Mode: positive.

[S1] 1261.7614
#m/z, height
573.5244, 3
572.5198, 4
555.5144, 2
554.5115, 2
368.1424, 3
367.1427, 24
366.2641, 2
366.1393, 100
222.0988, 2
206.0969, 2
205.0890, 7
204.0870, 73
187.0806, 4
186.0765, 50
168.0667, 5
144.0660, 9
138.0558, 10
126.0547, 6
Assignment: Small ions: 144.0660 C6H10NO3+, 138.0558 C7H8NO2+. Formula: undetermined. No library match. It comes off at 6.0 min.

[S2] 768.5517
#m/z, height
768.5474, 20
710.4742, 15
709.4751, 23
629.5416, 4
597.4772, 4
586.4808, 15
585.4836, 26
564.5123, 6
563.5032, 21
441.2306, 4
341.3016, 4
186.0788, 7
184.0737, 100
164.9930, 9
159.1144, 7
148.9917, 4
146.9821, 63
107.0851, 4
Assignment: Best ion formula, uncertain: C43H79NO8P+. Class: Glycerophospholipids. It comes off at 6.0 min.
Fragment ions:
  768.5474: C43H79NO8P+ precursor
  710.4742: C39H69NO8P+ (loss of C4H10)
  709.4751: C40H70O8P+ (loss of C3H9N)
  586.4808: C37H64NO4+
  585.4836: C38H65O4+
  563.5032: C36H67O4+
  184.0737: C5H15NO4P+
  107.0851: C8H11+

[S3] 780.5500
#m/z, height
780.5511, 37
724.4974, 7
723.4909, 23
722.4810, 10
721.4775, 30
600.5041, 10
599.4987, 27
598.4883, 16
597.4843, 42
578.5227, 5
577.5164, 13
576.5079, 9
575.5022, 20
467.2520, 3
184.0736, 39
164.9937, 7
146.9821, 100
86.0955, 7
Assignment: A weak lead: PC 34:2, C42H80NO8P, [M+Na]+. It comes off at 6.0 min.
Fragment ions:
  780.5511: C42H80NNaO8P+ precursor
  723.4909: C39H73NaO8P+ (loss of C3H7N)
  721.4775: C39H71NaO8P+ (loss of C3H9N)
  146.9821: C2H5NaO4P+
  86.0955: C5H12N+

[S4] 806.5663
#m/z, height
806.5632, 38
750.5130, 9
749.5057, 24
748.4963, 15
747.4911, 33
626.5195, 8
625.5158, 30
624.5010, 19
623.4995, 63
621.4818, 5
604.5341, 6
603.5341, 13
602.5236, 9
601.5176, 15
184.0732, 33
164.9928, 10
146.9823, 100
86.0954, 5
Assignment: Best ion formula, uncertain: C44H82NNaO8P+. It comes off at 6.2 min.
Fragment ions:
  806.5632: C44H82NNaO8P+ precursor
  749.5057: C41H75NaO8P+ (loss of C3H7N)
  747.4911: C41H73NaO8P+ (loss of C3H9N)
  164.9928: C2H7NaO5P+
  146.9823: C2H5NaO4P+
  86.0954: C5H12N+

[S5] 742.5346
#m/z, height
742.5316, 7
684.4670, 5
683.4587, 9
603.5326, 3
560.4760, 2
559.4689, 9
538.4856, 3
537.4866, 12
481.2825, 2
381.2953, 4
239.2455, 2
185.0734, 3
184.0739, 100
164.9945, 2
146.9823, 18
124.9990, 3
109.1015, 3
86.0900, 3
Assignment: Best ion formula, uncertain: C39H78NNaO8P+. Class: Glycerophospholipids. It comes off at 6.2 min.
Fragment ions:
  742.5316: C39H78NNaO8P+ precursor
  683.4587: C36H69NaO8P+ (loss of C3H9N)
  146.9823: C2H5NaO4P+

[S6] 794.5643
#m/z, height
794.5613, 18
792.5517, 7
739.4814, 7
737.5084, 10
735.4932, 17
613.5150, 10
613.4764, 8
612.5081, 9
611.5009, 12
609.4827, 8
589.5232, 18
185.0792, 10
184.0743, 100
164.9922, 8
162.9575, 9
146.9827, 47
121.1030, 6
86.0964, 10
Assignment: Ion C45H81NO8P+, likely [M+H]+ of C45H80NO8P; structure open. This scan alone may not settle the call. It comes off at 6.2 min.
Fragment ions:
  794.5613: C45H81NO8P+ precursor
  737.5084: C42H74O8P+ (loss of C3H7N)
  735.4932: C42H72O8P+ (loss of C3H9N)
  613.5150: C40H69O4+
  612.5081: C36H71NO4P+
  86.0964: C5H12N+

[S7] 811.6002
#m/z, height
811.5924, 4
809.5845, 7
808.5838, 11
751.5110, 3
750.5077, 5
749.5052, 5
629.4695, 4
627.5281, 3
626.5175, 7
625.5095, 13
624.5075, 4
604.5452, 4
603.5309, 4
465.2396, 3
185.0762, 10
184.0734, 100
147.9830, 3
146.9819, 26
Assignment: Probably PC 38:4, C46H84NO8P, as [M+H]+. The selected precursor is its M+1 isotope peak. It comes off at 6.3 min.

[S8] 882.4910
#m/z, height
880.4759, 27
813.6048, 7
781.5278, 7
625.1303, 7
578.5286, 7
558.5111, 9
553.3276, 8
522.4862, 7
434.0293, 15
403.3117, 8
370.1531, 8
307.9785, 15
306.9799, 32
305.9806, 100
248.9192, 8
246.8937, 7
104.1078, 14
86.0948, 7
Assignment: Small ions: 104.1078 C5H14NO+. Formula: undetermined. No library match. It comes off at 6.4 min.

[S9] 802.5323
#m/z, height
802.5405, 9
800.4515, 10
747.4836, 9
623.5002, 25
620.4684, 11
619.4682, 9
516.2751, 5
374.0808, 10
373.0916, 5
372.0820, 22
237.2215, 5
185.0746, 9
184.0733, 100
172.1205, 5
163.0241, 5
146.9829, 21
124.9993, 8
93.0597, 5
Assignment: A weak lead: PC 38:7;O, C46H78NO9P, [M+H-H2O]+. It comes off at 6.4 min.
Fragment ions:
  802.5405: C46H77NO8P+ precursor
  516.2751: C25H43NO8P+
  237.2215: C16H29O+
  184.0733: C5H15NO4P+
  146.9829: C4H4O4P+
  124.9993: C2H6O4P+

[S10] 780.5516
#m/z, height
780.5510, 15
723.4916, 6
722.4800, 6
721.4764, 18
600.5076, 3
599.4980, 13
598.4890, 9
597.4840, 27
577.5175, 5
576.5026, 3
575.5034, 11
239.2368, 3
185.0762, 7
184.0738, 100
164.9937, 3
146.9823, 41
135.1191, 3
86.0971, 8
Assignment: Best ion formula, uncertain: C42H80NNaO8P+. Class: Glycerophospholipids. It comes off at 6.6 min.
Fragment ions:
  780.5510: C42H80NNaO8P+ precursor
  723.4916: C39H73NaO8P+ (loss of C3H7N)
  721.4764: C39H71NaO8P+ (loss of C3H9N)
  146.9823: C2H5NaO4P+
  86.0971: C5H12N+

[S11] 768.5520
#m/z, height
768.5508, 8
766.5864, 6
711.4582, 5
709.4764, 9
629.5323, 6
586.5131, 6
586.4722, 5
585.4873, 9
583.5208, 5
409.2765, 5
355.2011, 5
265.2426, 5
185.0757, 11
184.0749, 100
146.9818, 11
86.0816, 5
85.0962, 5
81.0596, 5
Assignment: Ion C43H79NO8P+, likely [M+H]+ of C43H78NO8P; structure open. Class: Glycerophospholipids. It comes off at 6.6 min.
Fragment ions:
  768.5508: C43H79NO8P+ precursor
  709.4764: C40H70O8P+ (loss of C3H9N)
  585.4873: C38H65O4+
  583.5208: C36H72O3P+
  355.2011: C19H32O4P+
  184.0749: C12H10NO+

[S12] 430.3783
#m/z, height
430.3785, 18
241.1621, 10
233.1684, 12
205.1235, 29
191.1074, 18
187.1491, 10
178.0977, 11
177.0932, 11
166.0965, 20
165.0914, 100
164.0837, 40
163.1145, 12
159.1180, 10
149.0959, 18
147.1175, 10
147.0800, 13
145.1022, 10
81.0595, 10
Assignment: Best ion formula, uncertain: C29H49O2+. The selected precursor is its M+1 isotope peak. It comes off at 6.7 min.

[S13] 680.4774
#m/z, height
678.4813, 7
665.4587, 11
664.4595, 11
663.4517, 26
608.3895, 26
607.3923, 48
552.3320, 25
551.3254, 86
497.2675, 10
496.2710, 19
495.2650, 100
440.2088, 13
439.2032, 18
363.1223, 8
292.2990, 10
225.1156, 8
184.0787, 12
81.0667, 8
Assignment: Best ion formula, uncertain: C42H67NO4P+. Class: Organic phosphoric acids and derivatives. It comes off at 6.8 min.
Fragment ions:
  665.4587: C41H64NO4P+•
  664.4595: C42H65O4P+•
  663.4517: C42H64O4P+ (loss of NH3)
  608.3895: C37H55NO4P+ (loss of C5H12)
  607.3923: C38H56O4P+ (loss of C4H11N)
  552.3320: C34H49O4P+•
  551.3254: C34H48O4P+
  495.2650: C30H40O4P+
  440.2088: C26H33O4P+•
  439.2032: C26H32O4P+
  292.2990: C20H38N+

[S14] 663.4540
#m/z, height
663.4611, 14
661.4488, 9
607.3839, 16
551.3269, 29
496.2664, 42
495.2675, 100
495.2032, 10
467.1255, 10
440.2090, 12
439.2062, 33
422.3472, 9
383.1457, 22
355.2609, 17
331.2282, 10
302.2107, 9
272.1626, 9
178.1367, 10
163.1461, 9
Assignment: Ion C42H64O4P+, likely [M+H]+ of C42H63O4P; structure open. Class: Organic phosphoric acids and derivatives. It comes off at 6.8 min.
Structure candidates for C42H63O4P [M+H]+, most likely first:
  Tris(2,4-di-tert-butylphenyl)phosphate, CC(C)(C)c1ccc(OP(=O)(Oc2ccc(C(C)(C)C)cc2C(C)(C)C)Oc2ccc(C(C)(C)C)cc2C(C)(C)C)c(C(C)(C)C)c1: 24%
  tris(2,6-ditert-butylphenyl) phosphate, CC(C)(C)c1cccc(C(C)(C)C)c1OP(=O)(Oc1c(C(C)(C)C)cccc1C(C)(C)C)Oc1c(C(C)(C)C)cccc1C(C)(C)C: 5%
  tris(2,5-ditert-butylphenyl) phosphate, CC(C)(C)c1ccc(C(C)(C)C)c(OP(=O)(Oc2cc(C(C)(C)C)ccc2C(C)(C)C)Oc2cc(C(C)(C)C)ccc2C(C)(C)C)c1: 4%
  none of these: 67%
Fragment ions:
  551.3269: C34H48O4P+
  495.2675: C30H40O4P+

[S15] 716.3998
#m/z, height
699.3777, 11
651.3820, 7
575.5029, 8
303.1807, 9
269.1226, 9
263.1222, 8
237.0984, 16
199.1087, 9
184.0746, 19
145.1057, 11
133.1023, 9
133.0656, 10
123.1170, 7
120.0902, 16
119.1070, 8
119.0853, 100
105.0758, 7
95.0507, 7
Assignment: Small ions: 123.1170 C9H15+, 119.1070 C6H15O2+, 119.0853 C9H11+. Formula: undetermined. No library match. It comes off at 6.8 min.

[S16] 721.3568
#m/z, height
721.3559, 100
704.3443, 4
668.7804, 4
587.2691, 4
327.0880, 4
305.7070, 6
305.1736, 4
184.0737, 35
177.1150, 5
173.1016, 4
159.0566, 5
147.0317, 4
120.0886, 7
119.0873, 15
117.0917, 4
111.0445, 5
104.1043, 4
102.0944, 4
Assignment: Small ions: 117.0917 C6H13O2+, 111.0445 C6H7O2+. Formula: undetermined. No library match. It comes off at 6.8 min.

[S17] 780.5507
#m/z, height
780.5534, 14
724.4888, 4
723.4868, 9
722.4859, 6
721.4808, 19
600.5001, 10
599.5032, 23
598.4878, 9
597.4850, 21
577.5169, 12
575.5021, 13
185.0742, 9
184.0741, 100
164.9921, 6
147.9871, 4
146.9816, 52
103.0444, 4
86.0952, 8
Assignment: Best ion formula, uncertain: C42H80NNaO8P+. Class: Glycerophospholipids. It comes off at 6.9 min.
Fragment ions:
  780.5534: C42H80NNaO8P+ precursor
  721.4808: C39H71NaO8P+ (loss of C3H9N)
  600.5001: C38H66NO4+
  164.9921: C2H7NaO5P+
  146.9816: C2H5NaO4P+
  86.0952: C5H12N+

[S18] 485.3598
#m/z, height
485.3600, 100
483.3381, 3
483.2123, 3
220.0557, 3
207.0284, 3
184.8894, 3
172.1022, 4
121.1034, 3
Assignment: Best ion formula, uncertain: C29H50NaO4+. Another ion of the same compound would help confirm this. It comes off at 7.0 min.

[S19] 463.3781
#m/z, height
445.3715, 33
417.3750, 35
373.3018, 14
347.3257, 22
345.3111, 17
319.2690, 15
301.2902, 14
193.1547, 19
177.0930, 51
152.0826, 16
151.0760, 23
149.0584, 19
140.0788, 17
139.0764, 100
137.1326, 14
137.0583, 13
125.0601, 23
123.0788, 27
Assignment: Ion formula C29H51O4+; adduct and structure open. This scan alone may not settle the call. It comes off at 7.0 min.

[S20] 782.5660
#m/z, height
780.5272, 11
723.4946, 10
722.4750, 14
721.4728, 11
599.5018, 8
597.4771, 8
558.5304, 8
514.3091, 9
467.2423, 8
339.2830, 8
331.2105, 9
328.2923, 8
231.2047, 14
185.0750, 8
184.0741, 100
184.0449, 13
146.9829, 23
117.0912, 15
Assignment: Probably PC 36:4, C44H80NO8P, as [M+H]+. It comes off at 7.3 min.
Fragment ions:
  723.4946: C41H72O8P+ (loss of C3H9N)
  599.5018: C39H67O4+
  146.9829: C4H4O4P+
  117.0912: C6H13O2+

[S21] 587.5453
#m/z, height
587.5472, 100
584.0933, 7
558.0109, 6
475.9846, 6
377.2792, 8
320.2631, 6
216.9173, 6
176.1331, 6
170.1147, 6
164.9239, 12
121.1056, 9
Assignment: Best ion formula, uncertain: C36H72N2NaO2+. Another ion of the same compound would help confirm this. It comes off at 7.3 min.

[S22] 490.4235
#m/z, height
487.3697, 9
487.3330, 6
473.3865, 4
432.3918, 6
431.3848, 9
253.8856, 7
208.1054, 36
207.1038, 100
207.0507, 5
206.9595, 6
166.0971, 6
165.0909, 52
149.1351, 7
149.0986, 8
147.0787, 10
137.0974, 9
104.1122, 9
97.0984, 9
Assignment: Ion formula C31H56NO3+; adduct and structure open. This scan alone may not settle the call. It comes off at 7.4 min.

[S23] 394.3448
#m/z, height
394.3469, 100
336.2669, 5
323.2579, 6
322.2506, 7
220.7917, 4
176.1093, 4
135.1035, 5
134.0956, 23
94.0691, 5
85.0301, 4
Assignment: [M+H]+ of C28H43N; best candidate, uncertain: DODPA, CC(C)(C)CC(C)(C)c1ccc(Nc2ccc(C(C)(C)CC(C)(C)C)cc2)cc1. Class: Benzene and substituted derivatives. It comes off at 7.4 min.
Structure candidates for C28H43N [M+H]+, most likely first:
  DODPA, CC(C)(C)CC(C)(C)c1ccc(Nc2ccc(C(C)(C)CC(C)(C)C)cc2)cc1: 67%
  CCCCCC(C)(C)c1ccc(Nc2ccc(C(C)(C)CCCCC)cc2)cc1: 12%
  CCC(C)(C)C(C)(C)c1ccc(Nc2ccc(C(C)(C)C(C)(C)CC)cc2)cc1: 4%
  none of these: 17%
Fragment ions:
  394.3469: C28H44N+ precursor
  336.2669: C24H34N+ (loss of C4H10)
  323.2579: C23H33N+•
  322.2506: C23H32N+ (loss of C5H12)
  135.1035: C9H13N+•
  134.0956: C9H12N+

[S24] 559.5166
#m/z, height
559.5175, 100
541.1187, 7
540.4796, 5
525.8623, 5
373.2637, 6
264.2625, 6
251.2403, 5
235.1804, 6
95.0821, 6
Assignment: Ion formula C34H68N2NaO2+; adduct and structure open. Another ion of the same compound would help confirm this. It comes off at 7.4 min.

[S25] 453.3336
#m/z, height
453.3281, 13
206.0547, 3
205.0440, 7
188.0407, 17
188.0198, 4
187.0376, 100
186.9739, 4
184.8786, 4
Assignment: Best ion formula, uncertain: C28H46NaO3+. It comes off at 7.5 min.

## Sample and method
Sample origin: Mus musculus
Instrument: impact
Sample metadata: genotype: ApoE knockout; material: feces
Dataset: ApoE-Knockout Mice Hypoxia Antibiotics
Repository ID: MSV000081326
